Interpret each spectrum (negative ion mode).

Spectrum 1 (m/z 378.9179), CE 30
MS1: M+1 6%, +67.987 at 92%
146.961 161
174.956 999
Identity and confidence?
Reads as inorganic or metal-containing ion. RT 440 s.

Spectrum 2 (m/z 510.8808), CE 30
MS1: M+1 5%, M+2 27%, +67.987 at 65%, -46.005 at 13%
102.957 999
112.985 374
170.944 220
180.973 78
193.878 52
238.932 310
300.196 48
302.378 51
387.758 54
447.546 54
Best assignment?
Reads as inorganic or metal-containing ion. RT 440 s.

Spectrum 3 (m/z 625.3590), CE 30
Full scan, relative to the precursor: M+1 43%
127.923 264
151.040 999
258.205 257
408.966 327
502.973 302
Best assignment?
Best ion formula, uncertain: C33H53O11-. A better scan would help confirm this. Much of the strong signal is not assigned to this ion. RT 440 s.

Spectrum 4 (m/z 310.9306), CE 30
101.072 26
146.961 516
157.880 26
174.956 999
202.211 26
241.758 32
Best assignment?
Reads as inorganic or metal-containing ion. The spectrum may be mixed. RT 440 s.

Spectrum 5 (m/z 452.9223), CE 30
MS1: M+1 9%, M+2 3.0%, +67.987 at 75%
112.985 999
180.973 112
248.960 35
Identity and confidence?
Likely salt cluster ion: C7H7O14Na6-. RT 441 s.

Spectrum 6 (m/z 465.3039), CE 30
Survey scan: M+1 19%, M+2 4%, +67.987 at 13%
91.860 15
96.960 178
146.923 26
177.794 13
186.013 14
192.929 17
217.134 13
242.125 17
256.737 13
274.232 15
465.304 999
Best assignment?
[M-H]- of C27H46O4S; probably cholesterol sulfate, CC(C)CCCC(C)C1CCC2C3CC=C4CC(OS(=O)(=O)O)CCC4(C)C3CCC12C or a near isomer. Class: Steroids and steroid derivatives. RT 442 s.
Fragment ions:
96.960: HO4S-
465.304: precursor
Structure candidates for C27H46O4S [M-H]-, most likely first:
cholesterol sulfate, CC(C)CCCC(C)C1CCC2C3CC=C4CC(OS(=O)(=O)O)CCC4(C)C3CCC12C (0.38)
CC(CCC(C)(C)C)C1CCC2C3CC=C4CC(OS(=O)(=O)O)CCC4(C)C3CCC12C (0.06)
not listed (0.56)

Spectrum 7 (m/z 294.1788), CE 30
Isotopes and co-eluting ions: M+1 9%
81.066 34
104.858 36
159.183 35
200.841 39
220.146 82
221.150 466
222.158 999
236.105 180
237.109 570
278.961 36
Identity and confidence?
Composition C17H25O4-; not identified further. What was isolated is the M+1 isotope of that ion. RT 442 s.

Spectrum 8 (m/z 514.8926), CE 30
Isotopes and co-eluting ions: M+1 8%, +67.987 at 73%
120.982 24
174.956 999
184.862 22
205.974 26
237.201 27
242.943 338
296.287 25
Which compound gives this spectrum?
Reads as inorganic or metal-containing ion. RT 442 s.

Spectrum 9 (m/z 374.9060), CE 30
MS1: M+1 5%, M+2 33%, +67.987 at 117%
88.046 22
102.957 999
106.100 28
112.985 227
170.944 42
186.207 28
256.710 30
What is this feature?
Likely salt cluster ion: C5H5O10ClNa5-. RT 442 s.

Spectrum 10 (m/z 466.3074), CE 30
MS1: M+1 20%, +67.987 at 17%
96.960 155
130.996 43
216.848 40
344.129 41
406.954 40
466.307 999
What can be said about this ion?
Tentatively cholesterol sulfate, CC(C)CCCC(C)C1CCC2C3CC=C4CC(OS(=O)(=O)O)CCC4(C)C3CCC12C or a related isomer (C27H46O4S, [M-H]-). Class: Steroids and steroid derivatives. What was isolated is the M+1 isotope of that ion. RT 442 s.

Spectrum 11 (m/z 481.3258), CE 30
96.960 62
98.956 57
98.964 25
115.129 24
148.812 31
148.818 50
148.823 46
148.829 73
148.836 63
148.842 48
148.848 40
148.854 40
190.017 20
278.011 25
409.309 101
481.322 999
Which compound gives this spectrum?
Best ion formula, uncertain: C28H47O4S-. What was isolated is the M+2 isotope of that ion. The spectrum may be mixed. RT 443 s.

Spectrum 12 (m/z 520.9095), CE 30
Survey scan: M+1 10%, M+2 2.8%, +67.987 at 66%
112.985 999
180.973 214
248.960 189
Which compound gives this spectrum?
Reads as inorganic or metal-containing ion. RT 443 s.

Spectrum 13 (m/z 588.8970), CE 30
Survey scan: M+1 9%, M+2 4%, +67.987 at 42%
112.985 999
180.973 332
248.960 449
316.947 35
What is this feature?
Reads as inorganic or metal-containing ion. RT 443 s.

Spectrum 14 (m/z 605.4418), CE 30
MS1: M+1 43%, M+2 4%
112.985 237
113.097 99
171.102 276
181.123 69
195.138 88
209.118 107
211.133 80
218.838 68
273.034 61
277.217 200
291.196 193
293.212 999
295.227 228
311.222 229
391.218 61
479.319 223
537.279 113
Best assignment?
Tentative formulas, best first: C36H61O7- (74% of fragment height). The first would be C36H62O7 as [M-H]-. Under C36H61O7-: assigned ions: 311.222 C18H31O4-, 295.227 C18H31O3-, 293.212 C18H29O3-, 291.196 C18H27O3-, 277.217 C18H29O2-, 211.133 C12H19O3-, 209.118 C12H17O3-, 195.138 C12H19O2-, 181.123 C11H17O2-, 171.102 C9H15O3-, 113.097 C7H13O-. RT 443 s.

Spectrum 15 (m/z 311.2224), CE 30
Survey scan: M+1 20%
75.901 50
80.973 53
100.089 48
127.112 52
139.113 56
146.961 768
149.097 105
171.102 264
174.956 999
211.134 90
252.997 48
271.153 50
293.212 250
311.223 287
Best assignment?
Best ion formula, uncertain: C18H31O4-. Much of the strong signal is not assigned to this ion. RT 444 s.

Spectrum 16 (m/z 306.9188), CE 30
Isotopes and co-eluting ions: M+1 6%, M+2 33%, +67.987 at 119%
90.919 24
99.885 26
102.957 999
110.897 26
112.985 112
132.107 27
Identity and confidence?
Reads as inorganic or metal-containing ion. RT 444 s.

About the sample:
Organism or sample type: Helicoverpa armigera
Acquired on: Thermo Fusion Tribrid Orbitrap
Treatment: artificial diet (control)
Material: whole larvae
Medium: artificial diet
Time: early response (0.5-6 h)
Method: negative mode
Sample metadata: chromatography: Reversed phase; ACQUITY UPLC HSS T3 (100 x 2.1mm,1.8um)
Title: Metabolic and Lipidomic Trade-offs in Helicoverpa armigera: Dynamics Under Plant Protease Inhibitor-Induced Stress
